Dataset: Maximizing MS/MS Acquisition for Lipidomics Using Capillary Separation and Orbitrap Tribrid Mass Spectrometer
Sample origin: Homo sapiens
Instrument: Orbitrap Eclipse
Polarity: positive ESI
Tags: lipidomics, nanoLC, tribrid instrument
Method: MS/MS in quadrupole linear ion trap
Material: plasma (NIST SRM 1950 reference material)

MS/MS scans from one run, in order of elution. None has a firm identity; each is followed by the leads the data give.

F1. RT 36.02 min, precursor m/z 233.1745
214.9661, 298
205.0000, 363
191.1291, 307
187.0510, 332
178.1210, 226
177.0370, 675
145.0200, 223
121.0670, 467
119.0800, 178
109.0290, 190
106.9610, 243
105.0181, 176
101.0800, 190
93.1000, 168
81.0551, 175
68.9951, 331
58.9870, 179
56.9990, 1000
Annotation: No formula scored well. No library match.

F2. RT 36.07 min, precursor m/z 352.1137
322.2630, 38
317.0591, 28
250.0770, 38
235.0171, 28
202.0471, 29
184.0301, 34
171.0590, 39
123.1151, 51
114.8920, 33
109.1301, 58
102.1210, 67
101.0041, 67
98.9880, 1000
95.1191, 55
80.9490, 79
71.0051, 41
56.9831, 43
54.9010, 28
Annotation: Ranked ion formulas (unconfirmed): C16H19FN3O3S+ (score 0.65, explains 41%). The first would be C16H18FN3O3S as [M+H]+. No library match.

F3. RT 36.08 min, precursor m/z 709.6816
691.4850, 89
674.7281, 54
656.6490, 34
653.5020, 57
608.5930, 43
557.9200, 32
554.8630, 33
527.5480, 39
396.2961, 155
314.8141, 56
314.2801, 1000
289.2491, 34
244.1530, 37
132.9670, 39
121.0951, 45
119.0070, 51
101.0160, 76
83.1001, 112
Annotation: Ion formula probably C44H89N2O4+.

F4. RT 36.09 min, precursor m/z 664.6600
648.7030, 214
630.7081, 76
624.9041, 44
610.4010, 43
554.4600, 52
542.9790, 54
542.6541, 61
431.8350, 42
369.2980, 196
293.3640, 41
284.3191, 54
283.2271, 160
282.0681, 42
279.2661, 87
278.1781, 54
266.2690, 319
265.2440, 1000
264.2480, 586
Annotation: Ion formula probably C43H86NO3+. This scan alone may not settle the call. Much of the strong signal is not assigned to this ion.

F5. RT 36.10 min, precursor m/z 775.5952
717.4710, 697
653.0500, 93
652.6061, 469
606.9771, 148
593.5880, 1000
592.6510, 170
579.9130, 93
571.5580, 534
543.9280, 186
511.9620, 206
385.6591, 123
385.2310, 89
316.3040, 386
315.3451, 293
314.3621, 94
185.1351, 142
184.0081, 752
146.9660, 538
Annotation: Likely the lipid PC 34:2 (C42H80NO8P, [M+NH4]+).

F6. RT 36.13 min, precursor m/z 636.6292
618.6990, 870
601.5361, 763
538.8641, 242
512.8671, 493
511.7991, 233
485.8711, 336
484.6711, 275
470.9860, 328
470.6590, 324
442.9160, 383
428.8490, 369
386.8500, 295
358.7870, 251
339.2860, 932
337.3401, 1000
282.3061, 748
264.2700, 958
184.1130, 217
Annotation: Ion formula probably C41H82NO3+. Much of the strong signal is not assigned to this ion.

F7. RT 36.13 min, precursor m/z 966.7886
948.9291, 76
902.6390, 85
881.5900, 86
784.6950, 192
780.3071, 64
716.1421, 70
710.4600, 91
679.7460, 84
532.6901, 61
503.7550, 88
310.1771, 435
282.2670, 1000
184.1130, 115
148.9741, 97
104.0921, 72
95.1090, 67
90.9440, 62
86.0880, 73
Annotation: Ion formula probably C57H109NO8P+. Much of the strong signal is not assigned to this ion.

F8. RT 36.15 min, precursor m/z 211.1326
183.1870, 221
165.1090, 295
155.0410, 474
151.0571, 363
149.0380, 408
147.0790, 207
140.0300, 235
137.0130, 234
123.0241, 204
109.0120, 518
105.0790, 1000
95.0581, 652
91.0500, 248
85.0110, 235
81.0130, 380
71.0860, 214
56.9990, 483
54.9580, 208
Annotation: Ion formula probably C12H19O3+. The call may need more than this one scan. Much of the strong signal is not assigned to this ion.

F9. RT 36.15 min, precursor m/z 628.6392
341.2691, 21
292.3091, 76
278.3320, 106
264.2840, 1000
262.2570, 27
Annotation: Ion formula probably C43H82NO+. This ion alone may not settle the call. Much of the strong signal is not assigned to this ion.

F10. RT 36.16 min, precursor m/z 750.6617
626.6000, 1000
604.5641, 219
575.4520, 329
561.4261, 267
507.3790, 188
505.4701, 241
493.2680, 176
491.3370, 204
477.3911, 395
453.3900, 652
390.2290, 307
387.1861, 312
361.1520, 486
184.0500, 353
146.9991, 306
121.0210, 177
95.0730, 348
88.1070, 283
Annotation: Ion formula probably C46H88NO6+.

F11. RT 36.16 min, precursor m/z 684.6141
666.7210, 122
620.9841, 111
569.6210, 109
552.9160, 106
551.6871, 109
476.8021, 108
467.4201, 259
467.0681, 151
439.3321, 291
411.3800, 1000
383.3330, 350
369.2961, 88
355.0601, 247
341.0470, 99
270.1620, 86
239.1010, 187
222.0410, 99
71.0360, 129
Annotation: Ion formula probably C41H82NO6+.

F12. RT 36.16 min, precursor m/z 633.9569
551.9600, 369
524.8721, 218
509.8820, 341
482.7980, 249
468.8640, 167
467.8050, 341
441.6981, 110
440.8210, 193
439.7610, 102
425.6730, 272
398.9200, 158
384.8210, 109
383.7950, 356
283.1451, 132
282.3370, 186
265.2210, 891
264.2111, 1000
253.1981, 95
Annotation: Reads as inorganic or metal-containing ion.

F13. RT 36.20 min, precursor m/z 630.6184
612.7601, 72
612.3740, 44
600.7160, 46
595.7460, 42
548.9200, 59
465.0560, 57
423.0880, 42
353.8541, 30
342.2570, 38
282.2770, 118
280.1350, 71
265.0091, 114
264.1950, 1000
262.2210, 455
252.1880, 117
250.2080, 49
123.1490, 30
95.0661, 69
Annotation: Likely the lipid Cer 42:2;O2 (C42H81NO3, [M+H-H2O]+).
Fragment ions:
  264.1950 = C16H26NO2+

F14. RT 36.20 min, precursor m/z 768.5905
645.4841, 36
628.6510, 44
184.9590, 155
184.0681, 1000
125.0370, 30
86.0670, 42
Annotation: Ion formula probably C44H83NO7P+. Much of the strong signal is not assigned to this ion.

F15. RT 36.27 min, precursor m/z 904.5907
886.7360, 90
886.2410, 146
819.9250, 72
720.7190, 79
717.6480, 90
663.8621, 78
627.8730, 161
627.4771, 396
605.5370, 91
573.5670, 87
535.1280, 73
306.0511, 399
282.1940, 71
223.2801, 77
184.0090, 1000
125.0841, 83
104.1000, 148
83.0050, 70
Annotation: Ion formula probably C47H87NO13P+.
Fragment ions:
  184.0090 = C3H6NO8+
  306.0511 = C14H13NO5P+

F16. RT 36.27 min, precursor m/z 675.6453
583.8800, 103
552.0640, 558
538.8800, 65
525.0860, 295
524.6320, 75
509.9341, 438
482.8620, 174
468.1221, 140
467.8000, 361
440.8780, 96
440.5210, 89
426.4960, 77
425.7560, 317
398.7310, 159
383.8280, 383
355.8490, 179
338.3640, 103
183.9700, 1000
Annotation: Reads as inorganic or metal-containing ion.

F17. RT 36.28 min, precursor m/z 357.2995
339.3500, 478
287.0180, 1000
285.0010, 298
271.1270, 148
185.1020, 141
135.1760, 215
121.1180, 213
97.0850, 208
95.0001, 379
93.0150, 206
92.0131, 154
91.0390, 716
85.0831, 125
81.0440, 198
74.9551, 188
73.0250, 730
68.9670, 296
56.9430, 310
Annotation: Ion formula probably C21H41O4+. Much of the strong signal is not assigned to this ion.

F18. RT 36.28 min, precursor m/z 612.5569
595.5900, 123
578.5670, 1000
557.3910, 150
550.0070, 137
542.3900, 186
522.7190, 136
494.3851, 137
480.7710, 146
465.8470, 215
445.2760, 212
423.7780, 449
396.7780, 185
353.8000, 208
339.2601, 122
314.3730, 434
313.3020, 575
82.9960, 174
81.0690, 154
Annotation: Ion formula probably C37H74NO5+. Much of the strong signal is not assigned to this ion.

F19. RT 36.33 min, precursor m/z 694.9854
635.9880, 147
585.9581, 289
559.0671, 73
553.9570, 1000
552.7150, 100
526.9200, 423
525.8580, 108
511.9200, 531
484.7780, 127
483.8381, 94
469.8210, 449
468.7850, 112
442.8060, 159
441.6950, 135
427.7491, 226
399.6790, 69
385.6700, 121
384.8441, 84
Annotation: Reads as inorganic or metal-containing ion.

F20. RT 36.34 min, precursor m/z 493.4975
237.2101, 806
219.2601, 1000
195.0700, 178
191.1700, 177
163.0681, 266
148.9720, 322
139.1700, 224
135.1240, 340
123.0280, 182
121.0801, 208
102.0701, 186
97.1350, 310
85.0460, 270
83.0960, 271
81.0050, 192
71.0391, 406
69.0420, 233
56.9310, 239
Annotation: No formula scored well. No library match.

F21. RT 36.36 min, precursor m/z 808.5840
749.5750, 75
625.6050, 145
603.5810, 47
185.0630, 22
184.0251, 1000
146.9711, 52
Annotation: Ion formula probably C46H83NO8P+.

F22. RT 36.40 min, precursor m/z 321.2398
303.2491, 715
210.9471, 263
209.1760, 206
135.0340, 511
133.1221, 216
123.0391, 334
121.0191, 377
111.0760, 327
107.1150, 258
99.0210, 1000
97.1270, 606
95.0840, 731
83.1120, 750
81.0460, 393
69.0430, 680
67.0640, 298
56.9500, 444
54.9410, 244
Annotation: No formula scored well. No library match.

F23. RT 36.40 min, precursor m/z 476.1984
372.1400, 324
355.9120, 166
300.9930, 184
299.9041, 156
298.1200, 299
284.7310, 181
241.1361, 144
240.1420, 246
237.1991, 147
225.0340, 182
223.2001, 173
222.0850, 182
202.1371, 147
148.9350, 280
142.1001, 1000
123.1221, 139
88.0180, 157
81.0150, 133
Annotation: No formula scored well. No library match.

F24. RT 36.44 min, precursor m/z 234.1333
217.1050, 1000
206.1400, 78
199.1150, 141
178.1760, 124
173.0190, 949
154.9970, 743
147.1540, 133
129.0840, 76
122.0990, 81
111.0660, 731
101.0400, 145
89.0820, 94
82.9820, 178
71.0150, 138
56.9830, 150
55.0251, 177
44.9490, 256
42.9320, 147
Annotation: Ion formula probably C10H20NO5+. This scan alone may not settle the call. Much of the strong signal is not assigned to this ion.

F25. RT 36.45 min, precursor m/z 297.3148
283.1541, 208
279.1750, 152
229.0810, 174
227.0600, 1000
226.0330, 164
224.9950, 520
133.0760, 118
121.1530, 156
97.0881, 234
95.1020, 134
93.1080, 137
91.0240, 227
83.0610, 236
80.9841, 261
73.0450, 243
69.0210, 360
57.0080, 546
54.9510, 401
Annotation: No formula scored well. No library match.
